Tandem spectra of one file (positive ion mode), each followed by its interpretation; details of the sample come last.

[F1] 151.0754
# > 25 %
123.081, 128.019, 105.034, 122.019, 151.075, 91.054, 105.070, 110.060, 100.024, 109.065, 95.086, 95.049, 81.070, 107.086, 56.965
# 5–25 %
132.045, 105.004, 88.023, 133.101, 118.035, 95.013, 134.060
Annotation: Ion C9H11O2+, likely [M+H]+ of C9H10O2; structure open. RT 114 s.
Possible structures for C9H10O2 [M+H]+ (probability): 5% Phenylacetylcarbinol, CC(=O)C(O)c1ccccc1 | 5% Hydrocinnamic acid, O=C(O)CCc1ccccc1 | 90% something else
Peaks: 151.075 precursor | 123.081 C8H11O+ (CO lost) | 109.065 C7H9O+ (C2H2O lost) | 107.086 C8H11+ (CO2 lost) | 105.070 C8H9+ (CH2O2 lost) | 105.034 C7H5O+ (C2H6O lost) | 95.086 C7H11+ (C2O2 lost) | 95.049 C6H7O+ (C3H4O lost) | 95.013 C5H3O2+ (C4H8 lost) | 91.054 C7H7+ (C2H4O2 lost) | 81.070 C6H9+ (C3H2O2 lost)

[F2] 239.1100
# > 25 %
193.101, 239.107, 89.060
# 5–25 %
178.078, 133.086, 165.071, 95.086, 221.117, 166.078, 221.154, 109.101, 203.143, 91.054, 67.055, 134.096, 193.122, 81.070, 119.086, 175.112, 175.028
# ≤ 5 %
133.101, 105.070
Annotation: By mass alone: 119.086 C9H11+, 109.101 C8H13+, 95.086 C7H11+, 91.054 C7H7+, 89.060 C4H9O2+, 81.070 C6H9+, 67.055 C5H7+. Possible markers: 89.060 (polyethylene glycol unit). No confident formula. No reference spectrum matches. RT 108 s.

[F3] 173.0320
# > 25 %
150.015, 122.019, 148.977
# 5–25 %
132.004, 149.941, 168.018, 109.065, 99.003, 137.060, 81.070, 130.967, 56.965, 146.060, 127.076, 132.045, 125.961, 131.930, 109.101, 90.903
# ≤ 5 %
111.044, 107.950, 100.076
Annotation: No confident formula. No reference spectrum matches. RT 115 s.

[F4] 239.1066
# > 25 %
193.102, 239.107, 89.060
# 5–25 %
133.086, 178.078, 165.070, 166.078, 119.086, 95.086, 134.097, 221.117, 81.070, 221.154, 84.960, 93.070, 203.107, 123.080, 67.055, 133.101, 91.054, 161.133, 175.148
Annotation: Ion C16H15O2+, likely [M+H]+ of C16H14O2; structure open. RT 121 s.
Possible structures (probability): 13% Cicloprofen, CC(C(=O)O)c1ccc2c(c1)Cc1ccccc1-2 as [M+H]+ | 5% 2-[4-[hydroxy(phenyl)methyl]phenyl]propanoic acid, CC(C(=O)O)c1ccc(C(O)c2ccccc2)cc1 as [M+H-H2O]+ | 82% something else
Peaks: 239.107 precursor | 193.102 C15H13+ (CH2O2 lost) | 178.078 C14H10+• | 166.078 C13H10+• | 165.070 C13H9+ (C3H6O2 lost) | 123.080 C8H11O+ (C8H4O lost) | 119.086 C9H11+ (C7H4O2 lost) | 93.070 C7H9+ (C9H6O2 lost) | 91.054 C7H7+ (C9H8O2 lost) | 81.070 C6H9+ (C10H6O2 lost) | 67.055 C5H7+ (C11H8O2 lost)

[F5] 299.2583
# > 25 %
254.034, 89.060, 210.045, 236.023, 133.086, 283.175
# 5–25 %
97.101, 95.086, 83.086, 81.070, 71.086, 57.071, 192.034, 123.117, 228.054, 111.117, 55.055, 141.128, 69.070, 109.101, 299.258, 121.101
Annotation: Ion C18H35O3+, likely [M+H]+ of C18H34O3; structure open. RT 106 s.
Possible structures for C18H34O3 [M+H]+ (probability): 10% FA 18:1+1O, CCCCCCCCC1OC1CCCCCCCC(=O)O | 4% 10-Oxooctadecanoic acid, CCCCCCCCC(=O)CCCCCCCCC(=O)O | 86% something else
Peaks: 299.258 precursor | 141.128 C9H17O+ (C9H18O2 lost) | 123.117 C9H15+ (C9H20O3 lost) | 121.101 C9H13+ (C9H22O3 lost) | 111.117 C8H15+ (C10H20O3 lost) | 109.101 C8H13+ (C10H22O3 lost) | 97.101 C7H13+ | 95.086 C7H11+ | 83.086 C6H11+ | 81.070 C6H9+ | 71.086 C5H11+ | 69.070 C5H9+ | 57.071 C4H9+ | 55.055 C4H7+

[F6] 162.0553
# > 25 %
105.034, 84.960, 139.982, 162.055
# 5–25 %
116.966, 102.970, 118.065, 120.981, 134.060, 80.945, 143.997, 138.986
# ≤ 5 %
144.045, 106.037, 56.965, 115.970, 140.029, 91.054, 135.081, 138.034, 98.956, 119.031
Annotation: Ion formula probably C9H8NO2+. RT 119 s.

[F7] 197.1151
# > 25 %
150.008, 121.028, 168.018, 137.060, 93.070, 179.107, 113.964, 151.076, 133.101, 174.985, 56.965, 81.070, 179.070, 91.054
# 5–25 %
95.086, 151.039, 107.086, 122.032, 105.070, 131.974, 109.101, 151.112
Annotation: Ion formula probably C9H18NaO3+. The call may need more than this one scan. Some main peaks are unassigned, so the spectrum may be mixed. RT 120 s.

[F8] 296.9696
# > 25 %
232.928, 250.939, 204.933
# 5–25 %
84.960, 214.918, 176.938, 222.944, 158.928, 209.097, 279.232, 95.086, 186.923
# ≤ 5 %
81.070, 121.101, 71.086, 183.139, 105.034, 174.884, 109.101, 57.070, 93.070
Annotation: Reads as inorganic or metal-containing ion. RT 123 s.

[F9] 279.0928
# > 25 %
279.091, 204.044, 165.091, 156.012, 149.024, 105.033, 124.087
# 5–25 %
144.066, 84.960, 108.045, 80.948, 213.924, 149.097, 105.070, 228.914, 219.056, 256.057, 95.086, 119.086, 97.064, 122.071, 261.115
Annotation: By mass alone: 124.087 C6H10N3+, 122.071 C6H8N3+, 108.045 C6H6NO+. No confident formula. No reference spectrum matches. RT 122 s.

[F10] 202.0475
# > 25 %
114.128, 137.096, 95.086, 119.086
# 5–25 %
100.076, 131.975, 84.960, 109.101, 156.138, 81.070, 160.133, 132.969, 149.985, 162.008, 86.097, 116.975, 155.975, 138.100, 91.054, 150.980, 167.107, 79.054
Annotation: Ion formula probably C9H9NNaO3+. Another ion of the same compound would help confirm this. Some main peaks are unassigned, so the spectrum may be mixed. RT 112 s.

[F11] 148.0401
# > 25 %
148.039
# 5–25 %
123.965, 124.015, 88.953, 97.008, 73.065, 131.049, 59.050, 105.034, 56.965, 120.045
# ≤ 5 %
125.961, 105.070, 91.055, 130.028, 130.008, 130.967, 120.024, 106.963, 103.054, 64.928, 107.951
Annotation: Ion formula probably C8H6NO2+. The call may need more than this one scan. RT 109 s.

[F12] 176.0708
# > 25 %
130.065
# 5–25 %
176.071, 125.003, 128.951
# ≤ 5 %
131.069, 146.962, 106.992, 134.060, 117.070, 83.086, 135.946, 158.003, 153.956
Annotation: [M+H]+ of C10H9NO2; best candidate, uncertain: Indole-3-acetic acid, O=C(O)Cc1c[nH]c2ccccc12. Class: Indoles and derivatives. RT 122 s.
Possible structures for C10H9NO2 [M+H]+ (probability): 64% Indole-3-acetic acid, O=C(O)Cc1c[nH]c2ccccc12 | 36% something else
Peaks: 176.071 precursor | 130.065 C9H8N+ (CH2O2 lost)

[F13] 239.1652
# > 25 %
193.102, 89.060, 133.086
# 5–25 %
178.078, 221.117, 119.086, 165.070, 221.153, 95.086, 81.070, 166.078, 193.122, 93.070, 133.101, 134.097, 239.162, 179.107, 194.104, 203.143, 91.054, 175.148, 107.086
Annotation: Composition C14H23O3+; not identified further. RT 115 s.

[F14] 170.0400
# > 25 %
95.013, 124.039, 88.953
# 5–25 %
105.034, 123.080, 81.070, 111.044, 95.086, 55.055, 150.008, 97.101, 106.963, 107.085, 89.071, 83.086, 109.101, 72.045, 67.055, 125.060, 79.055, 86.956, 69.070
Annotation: By mass alone: 125.060 C7H9O2+, 111.044 C6H7O2+, 95.013 C5H3O2+, 79.055 C6H7+, 67.055 C5H7+, 55.055 C4H7+. No confident formula. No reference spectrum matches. RT 117 s.

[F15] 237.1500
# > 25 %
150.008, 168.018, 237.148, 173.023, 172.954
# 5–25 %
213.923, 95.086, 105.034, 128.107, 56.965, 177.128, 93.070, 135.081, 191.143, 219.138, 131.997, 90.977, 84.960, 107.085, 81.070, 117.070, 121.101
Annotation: Ion formula probably C14H21O3+. This scan alone may not settle the call. Some main peaks are unassigned, so the spectrum may be mixed. RT 105 s.

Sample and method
Acquired on: Q Exactive
Run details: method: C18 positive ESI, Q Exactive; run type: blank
Data set: Amerindians UrbanizationGradient
